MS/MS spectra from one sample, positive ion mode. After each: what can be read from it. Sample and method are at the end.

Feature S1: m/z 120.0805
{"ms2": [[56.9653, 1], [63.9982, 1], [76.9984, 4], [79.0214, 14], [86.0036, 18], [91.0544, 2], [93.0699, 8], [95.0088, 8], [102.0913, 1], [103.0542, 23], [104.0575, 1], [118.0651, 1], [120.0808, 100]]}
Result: Composition C8H10N+; not identified further. Retention time: 982 s.

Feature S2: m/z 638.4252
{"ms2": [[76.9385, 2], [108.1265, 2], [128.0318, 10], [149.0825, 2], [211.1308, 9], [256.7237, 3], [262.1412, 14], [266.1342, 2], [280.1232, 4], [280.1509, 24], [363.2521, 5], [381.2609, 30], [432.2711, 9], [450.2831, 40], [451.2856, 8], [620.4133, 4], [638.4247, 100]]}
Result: Ion formula probably C33H61NNaO9+. Another ion of the same compound would help confirm this. Retention time: 983 s.
Peaks:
- 638.4247 precursor
- 620.4133 C33H59NNaO8+ (H2O lost)
- 450.2831 C23H41NNaO6+
- 432.2711 C23H39NNaO5+
- 381.2609 C20H38NaO5+
- 280.1509 C13H23NNaO4+
- 262.1412 C13H21NNaO3+
- 211.1308 C10H20NaO3+
- 128.0318 C3H7NNaO3+

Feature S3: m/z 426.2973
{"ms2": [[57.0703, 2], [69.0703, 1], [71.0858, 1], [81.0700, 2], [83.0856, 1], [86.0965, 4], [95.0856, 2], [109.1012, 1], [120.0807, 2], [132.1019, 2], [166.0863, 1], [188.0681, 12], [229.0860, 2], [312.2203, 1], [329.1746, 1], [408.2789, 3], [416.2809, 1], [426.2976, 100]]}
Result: Formula candidates: C20H45NO6P+ (87% of fragment height). Top candidate: [M+H]+ of C20H44NO6P. Under C20H45NO6P+: peaks explained: 188.0681 C4H15NO5P+, 166.0863 C9H12NO2+, 132.1019 C6H14NO2+, 120.0807 C8H10N+, 109.1012 C8H13+, 95.0856 C7H11+, 86.0965 C5H12N+, 83.0856 C6H11+, 81.0700 C6H9+, 71.0858 C5H11+, 69.0703 C5H9+, 57.0703 C4H9+. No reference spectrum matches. Retention time: 984 s.

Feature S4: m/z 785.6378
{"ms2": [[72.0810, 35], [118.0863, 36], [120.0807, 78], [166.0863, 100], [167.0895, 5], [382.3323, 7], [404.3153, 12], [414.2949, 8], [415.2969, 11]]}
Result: By mass alone: 120.0807 C8H10N+, 118.0863 C5H12NO2+, 72.0810 C4H10N+. Possible markers: 120.0807 (phenylalanine immonium). No formula scored well. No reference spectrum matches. Retention time: 984 s.

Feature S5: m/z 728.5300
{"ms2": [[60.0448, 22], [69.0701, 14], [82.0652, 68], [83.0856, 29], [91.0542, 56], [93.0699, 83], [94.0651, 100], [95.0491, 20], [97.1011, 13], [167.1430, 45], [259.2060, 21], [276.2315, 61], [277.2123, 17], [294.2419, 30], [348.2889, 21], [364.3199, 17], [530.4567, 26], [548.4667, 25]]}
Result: Tentatively the lipid HexCer 34:3;O4 (C40H73NO10, [M+H]+). Retention time: 986 s.
Peaks:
- 548.4667 C34H62NO4+
- 530.4567 C34H60NO3+
- 364.3199 C23H42NO2+
- 348.2889 C22H38NO2+
- 294.2419 C18H32NO2+
- 276.2315 C18H30NO+
- 259.2060 C18H27O+
- 167.1430 C11H19O+
- 97.1011 C7H13+
- 95.0491 C6H7O+
- 94.0651 C6H8N+
- 93.0699 C7H9+
- 91.0542 C7H7+
- 83.0856 C6H11+
- 82.0652 C5H8N+
- 69.0701 C5H9+
- 60.0448 C2H6NO+

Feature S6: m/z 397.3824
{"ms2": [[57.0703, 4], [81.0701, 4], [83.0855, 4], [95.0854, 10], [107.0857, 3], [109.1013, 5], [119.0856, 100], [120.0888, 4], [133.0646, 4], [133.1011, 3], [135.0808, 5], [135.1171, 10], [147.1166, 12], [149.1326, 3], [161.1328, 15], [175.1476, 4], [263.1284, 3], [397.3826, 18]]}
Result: Ion formula probably C29H49+. Retention time: 986 s.
Peaks:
- 397.3826 precursor
- 161.1328 C12H17+
- 147.1166 C11H15+
- 135.1171 C10H15+
- 119.0856 C9H11+
- 109.1013 C8H13+
- 95.0854 C7H11+
- 83.0855 C6H11+
- 57.0703 C4H9+

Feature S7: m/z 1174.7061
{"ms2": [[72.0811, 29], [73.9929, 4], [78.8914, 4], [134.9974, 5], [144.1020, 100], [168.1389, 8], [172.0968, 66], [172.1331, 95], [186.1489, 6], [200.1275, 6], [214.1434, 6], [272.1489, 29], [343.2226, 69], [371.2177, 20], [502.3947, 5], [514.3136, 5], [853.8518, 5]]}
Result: By mass alone: 168.1389 C10H18NO+, 144.1020 C7H14NO2+, 72.0811 C4H10N+. No formula scored well. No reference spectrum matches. Retention time: 995 s.

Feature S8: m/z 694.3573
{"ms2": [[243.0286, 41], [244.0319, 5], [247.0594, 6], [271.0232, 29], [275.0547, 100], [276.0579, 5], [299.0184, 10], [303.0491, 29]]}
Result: Formula candidates: C39H52NO10+ (96% of fragment height). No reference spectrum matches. Retention time: 998 s.

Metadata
Mass spectrometer: Q-Exactive plus
Preparation in this study: Standard mixtures injected at 5 or 25 uL on Q-Exactive Plus; MS1 resolution 17K or 35K; data-dependent MS2 TOP4 or TOP8.
Study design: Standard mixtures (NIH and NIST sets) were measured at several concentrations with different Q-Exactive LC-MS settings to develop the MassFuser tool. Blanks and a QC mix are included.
Method: MS1 resolution 17K, TOP8
Run type: standard
Material: NIH standard mixture
Dose: concentration level 1
Study: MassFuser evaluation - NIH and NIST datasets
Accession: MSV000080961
